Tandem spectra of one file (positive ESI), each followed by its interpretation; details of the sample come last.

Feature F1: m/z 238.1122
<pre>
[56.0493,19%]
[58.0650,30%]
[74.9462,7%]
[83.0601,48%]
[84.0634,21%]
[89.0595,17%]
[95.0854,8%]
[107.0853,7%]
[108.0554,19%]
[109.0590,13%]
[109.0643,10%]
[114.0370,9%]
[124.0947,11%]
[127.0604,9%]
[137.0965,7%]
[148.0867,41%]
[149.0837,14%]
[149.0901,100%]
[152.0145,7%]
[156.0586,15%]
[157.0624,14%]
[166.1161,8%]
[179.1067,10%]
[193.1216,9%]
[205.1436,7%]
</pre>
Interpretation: Composition C10H16N5S+; not identified further. A better scan would help confirm this. Eluted at 5.6 min.

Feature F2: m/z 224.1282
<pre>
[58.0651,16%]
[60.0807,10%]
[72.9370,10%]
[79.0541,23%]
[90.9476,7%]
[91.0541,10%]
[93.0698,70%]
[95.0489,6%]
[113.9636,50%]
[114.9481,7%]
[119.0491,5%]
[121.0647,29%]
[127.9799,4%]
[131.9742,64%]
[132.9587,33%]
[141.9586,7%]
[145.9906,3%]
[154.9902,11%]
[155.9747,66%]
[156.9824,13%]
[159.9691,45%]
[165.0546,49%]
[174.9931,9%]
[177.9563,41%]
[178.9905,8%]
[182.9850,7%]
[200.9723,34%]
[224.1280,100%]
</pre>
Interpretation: Ion formula probably C12H18NO3+. Some main peaks are unassigned, so the spectrum may be mixed. Eluted at 5.5 min.

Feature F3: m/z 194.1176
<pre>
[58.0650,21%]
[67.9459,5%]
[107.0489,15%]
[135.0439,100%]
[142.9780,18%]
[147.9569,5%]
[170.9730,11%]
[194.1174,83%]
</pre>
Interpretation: C11H16NO2+; most likely C11H16NO2 as [M]+. No structure assigned. Eluted at 5.4 min.
Peaks:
58.0650 C3H8N+
107.0489 C7H7O+
135.0439 C8H7O2+
194.1174 C11H16NO2+ (precursor)
Possible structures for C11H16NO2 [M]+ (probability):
(4-carboxyphenyl)methyl-trimethylazanium, C[N+](C)(C)Cc1ccc(C(=O)O)cc1, p=0.56
(3-carboxyphenyl)methyl-trimethylazanium, C[N+](C)(C)Cc1cccc(C(=O)O)c1, p=0.06
something else, p=0.38

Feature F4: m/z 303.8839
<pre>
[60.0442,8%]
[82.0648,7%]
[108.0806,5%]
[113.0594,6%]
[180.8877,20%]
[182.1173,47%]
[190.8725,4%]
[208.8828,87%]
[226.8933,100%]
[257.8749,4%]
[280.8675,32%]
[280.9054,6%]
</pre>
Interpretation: Likely inorganic or metal-containing ion. A better scan would help confirm this. Eluted at 5.5 min.

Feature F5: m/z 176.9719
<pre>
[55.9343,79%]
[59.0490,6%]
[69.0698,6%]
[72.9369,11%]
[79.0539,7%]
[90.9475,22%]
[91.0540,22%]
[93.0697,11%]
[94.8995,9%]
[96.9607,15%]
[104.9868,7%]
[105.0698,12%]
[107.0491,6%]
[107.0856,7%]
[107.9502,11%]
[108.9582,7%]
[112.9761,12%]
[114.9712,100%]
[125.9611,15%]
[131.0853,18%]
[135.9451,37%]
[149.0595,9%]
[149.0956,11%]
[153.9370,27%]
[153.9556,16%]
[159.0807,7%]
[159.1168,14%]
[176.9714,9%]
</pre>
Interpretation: Likely inorganic or metal-containing ion. Eluted at 5.6 min.

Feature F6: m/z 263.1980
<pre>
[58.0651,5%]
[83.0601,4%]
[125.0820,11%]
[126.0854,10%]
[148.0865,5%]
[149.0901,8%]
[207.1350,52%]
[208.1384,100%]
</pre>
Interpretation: Composition C13H23N6+; not identified further. A better scan would help confirm this. Some main peaks are unassigned, so the spectrum may be mixed. Eluted at 5.5 min.

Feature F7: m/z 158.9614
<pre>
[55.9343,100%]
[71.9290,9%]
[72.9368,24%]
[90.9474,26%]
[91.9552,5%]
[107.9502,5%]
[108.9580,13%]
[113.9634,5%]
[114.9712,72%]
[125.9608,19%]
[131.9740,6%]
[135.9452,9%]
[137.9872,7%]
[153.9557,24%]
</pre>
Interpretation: Likely inorganic or metal-containing ion. Eluted at 5.4 min.

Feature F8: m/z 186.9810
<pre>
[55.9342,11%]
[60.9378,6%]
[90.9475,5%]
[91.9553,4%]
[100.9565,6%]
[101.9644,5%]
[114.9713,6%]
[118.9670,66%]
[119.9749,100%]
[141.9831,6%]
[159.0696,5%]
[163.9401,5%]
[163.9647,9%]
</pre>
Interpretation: Likely inorganic or metal-containing ion. Eluted at 5.4 min.

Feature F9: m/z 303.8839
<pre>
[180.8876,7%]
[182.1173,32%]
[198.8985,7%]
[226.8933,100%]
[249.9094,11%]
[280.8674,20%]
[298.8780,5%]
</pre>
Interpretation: Likely inorganic or metal-containing ion. Eluted at 5.6 min.

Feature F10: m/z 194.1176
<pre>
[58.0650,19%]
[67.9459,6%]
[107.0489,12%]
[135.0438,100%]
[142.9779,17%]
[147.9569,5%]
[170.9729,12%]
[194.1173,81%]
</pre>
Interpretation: C11H16NO2+; most likely C11H16NO2 as [M]+. No structure assigned. Eluted at 5.6 min.
Peaks:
58.0650 C3H8N+
107.0489 C7H7O+
135.0438 C8H7O2+
194.1173 C11H16NO2+ (precursor)
Possible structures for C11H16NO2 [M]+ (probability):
(4-carboxyphenyl)methyl-trimethylazanium, C[N+](C)(C)Cc1ccc(C(=O)O)cc1, p=0.56
(3-carboxyphenyl)methyl-trimethylazanium, C[N+](C)(C)Cc1cccc(C(=O)O)c1, p=0.06
something else, p=0.38

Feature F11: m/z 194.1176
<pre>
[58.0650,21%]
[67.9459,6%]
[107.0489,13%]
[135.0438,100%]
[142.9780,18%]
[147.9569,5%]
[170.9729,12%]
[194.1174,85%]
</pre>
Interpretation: C11H16NO2+; most likely C11H16NO2 as [M]+. No structure assigned. Eluted at 5.5 min.
Peaks:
58.0650 C3H8N+
107.0489 C7H7O+
135.0438 C8H7O2+
194.1174 C11H16NO2+ (precursor)
Possible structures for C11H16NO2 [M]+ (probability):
(4-carboxyphenyl)methyl-trimethylazanium, C[N+](C)(C)Cc1ccc(C(=O)O)cc1, p=0.56
(3-carboxyphenyl)methyl-trimethylazanium, C[N+](C)(C)Cc1cccc(C(=O)O)c1, p=0.06
something else, p=0.38

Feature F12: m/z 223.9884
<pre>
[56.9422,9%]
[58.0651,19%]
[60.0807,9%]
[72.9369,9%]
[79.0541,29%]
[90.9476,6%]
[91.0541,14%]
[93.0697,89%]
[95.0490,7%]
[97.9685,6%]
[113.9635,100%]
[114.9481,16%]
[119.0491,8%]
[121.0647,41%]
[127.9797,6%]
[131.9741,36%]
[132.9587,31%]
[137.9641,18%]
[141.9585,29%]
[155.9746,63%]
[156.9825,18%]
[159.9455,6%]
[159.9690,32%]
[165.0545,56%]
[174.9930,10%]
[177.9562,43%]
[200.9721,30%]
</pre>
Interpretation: Likely inorganic or metal-containing ion. Eluted at 5.5 min.

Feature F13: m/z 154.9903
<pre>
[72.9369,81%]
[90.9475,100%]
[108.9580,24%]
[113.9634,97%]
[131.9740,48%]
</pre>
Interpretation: Likely inorganic or metal-containing ion. Eluted at 5.4 min.

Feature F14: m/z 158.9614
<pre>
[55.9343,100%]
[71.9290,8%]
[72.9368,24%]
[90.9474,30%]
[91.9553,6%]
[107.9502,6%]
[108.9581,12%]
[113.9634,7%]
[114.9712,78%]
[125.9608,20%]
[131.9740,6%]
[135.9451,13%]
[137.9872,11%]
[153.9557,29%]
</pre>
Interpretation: Likely inorganic or metal-containing ion. Eluted at 5.6 min.

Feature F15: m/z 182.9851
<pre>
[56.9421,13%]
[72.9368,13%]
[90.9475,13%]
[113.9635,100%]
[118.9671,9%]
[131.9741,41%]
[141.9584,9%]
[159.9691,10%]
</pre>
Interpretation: Likely inorganic or metal-containing ion. Eluted at 5.6 min.

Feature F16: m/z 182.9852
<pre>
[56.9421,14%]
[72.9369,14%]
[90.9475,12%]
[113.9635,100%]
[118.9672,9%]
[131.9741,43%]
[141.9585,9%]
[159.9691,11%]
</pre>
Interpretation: Likely inorganic or metal-containing ion. Eluted at 5.5 min.

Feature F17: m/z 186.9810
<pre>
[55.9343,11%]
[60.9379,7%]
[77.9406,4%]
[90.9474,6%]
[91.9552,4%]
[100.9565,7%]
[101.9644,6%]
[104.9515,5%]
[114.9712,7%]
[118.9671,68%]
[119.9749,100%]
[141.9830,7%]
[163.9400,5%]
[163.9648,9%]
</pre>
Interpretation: Likely inorganic or metal-containing ion. Eluted at 5.5 min.

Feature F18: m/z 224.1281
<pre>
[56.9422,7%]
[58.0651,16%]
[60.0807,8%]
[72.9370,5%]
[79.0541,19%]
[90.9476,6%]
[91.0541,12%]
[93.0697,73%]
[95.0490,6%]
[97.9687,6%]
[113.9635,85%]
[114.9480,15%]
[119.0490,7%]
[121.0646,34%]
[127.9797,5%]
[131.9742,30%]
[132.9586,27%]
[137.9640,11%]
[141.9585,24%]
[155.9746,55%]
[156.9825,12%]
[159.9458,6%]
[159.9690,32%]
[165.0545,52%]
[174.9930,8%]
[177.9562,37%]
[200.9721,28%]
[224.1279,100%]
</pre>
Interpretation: Ion formula probably C12H18NO3+. Some main peaks are unassigned, so the spectrum may be mixed. Eluted at 5.4 min.

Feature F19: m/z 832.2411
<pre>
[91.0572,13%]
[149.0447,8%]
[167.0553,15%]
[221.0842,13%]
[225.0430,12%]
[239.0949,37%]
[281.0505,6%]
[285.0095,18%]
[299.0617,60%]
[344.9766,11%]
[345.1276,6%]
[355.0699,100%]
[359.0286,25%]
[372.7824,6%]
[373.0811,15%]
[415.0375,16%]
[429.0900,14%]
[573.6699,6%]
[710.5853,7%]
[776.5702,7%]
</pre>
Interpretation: Likely siloxane background ion. Eluted at 5.4 min.

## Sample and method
Acquired on: Orbitrap Fusion Lumos
This injection: method: positive mode, MS2, Orbitrap Fusion Lumos; run type: blank
Study: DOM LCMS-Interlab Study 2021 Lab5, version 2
